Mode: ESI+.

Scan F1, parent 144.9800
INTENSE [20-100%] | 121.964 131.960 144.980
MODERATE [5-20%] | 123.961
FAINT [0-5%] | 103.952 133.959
Likely inorganic or metal-containing ion. A better scan would help confirm this. Confidence 0.54. Retention 14.3 min.

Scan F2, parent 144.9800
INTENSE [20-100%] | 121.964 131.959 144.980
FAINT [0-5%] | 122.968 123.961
Likely inorganic or metal-containing ion. A better scan would help confirm this. Confidence 0.58. Retention 14.3 min.

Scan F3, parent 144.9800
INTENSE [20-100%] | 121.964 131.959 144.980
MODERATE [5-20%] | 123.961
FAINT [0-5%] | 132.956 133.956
Likely inorganic or metal-containing ion. A better scan would help confirm this. Confidence 0.54. Retention 14.4 min.

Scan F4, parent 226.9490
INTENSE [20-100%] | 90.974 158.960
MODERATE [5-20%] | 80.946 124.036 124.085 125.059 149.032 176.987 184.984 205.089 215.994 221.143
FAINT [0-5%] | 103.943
Likely salt cluster ion: C3HO4F3Na3+. A better scan would help confirm this. Confidence 0.93. Retention 14.5 min.

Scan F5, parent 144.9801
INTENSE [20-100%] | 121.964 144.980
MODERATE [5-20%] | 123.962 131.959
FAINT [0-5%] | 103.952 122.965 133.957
Likely inorganic or metal-containing ion. A better scan would help confirm this. Confidence 0.54. Retention 14.6 min.

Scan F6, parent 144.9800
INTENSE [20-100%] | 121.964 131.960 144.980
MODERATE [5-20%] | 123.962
Likely inorganic or metal-containing ion. A better scan would help confirm this. Confidence 0.62. Retention 14.5 min.

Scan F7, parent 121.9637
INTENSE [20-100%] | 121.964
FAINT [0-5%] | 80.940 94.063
Likely inorganic or metal-containing ion. A better scan would help confirm this. Confidence 0.64. Retention 14.4 min.

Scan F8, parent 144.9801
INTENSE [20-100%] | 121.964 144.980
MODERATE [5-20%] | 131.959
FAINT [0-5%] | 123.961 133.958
Likely inorganic or metal-containing ion. A better scan would help confirm this. Confidence 0.54. Retention 14.4 min.

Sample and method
Organism: Citrus sinensis
Mass spectrometer: maXis 4G
Preparation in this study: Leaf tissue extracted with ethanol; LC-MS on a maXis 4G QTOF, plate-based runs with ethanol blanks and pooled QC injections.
Study design: Leaf metabolomics of Valencia orange and Citron plants in relation to huanglongbing (HLB, citrus greening) infection. Healthy, symptomatic and asymptomatic infected leaves are compared in ethanol extracts.
Material: leaf
Strain: Valencia orange
Extract: ethanol
Title: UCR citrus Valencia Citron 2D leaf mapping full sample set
